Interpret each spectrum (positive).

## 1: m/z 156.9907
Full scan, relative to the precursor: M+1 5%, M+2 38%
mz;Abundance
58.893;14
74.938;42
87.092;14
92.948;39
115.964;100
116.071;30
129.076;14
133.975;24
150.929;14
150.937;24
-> Likely inorganic or metal-containing ion. RT 1609 s. CE 25.

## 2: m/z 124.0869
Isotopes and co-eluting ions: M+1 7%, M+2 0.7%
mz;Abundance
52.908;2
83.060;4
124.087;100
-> Ion formula C6H10N3+; adduct and structure open. This scan alone may not settle the call. RT 1616 s. CE 25.

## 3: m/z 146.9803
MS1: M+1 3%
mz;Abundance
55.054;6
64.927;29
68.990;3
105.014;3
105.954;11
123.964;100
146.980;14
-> Likely magnesium adduct ion: MgC2H4N2O2Cl+. RT 1600 s. CE 25.

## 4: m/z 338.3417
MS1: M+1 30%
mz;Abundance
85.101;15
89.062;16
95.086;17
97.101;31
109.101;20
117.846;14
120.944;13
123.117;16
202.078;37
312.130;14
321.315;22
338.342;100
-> Losses from the precursor: NH3 to 321.315. Best ion formula, uncertain: C22H44NO+. RT 1600 s. CE 25.

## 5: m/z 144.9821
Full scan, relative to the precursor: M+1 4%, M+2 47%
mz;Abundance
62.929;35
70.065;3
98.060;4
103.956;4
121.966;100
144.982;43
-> Likely inorganic or metal-containing ion. RT 1617 s. CE 25.

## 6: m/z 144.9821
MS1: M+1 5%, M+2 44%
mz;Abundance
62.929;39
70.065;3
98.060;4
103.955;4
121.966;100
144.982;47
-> Likely inorganic or metal-containing ion. RT 1599 s. CE 25.

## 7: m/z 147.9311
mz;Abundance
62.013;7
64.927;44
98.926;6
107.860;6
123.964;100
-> Likely inorganic or metal-containing ion. RT 1616 s. CE 25.

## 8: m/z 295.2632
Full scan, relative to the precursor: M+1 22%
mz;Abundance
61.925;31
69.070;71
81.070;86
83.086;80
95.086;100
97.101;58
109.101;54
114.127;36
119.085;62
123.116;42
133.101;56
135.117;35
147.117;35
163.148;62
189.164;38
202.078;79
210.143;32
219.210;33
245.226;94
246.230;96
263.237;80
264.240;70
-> Losses from the precursor: CH4O to 263.237. A weak lead: FA 18:2 methyl ester, C19H34O2, [M+H]+. RT 1607 s. CE 25.

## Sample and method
Organism or sample type: Homo sapiens
Instrument: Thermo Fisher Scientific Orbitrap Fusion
Material: infant stool
Clinical group: maternal vitamin D deficient (25-D <20 ng/mL)
Extract: methanol
This injection: sample source: Infant Stool MS Ionization; chromatography: Reversed phase; Phenomenex Luna C18 (100 mm x 1 mm, 3-micron, 100 angstrom Pore); vitamin d status: Low
Project: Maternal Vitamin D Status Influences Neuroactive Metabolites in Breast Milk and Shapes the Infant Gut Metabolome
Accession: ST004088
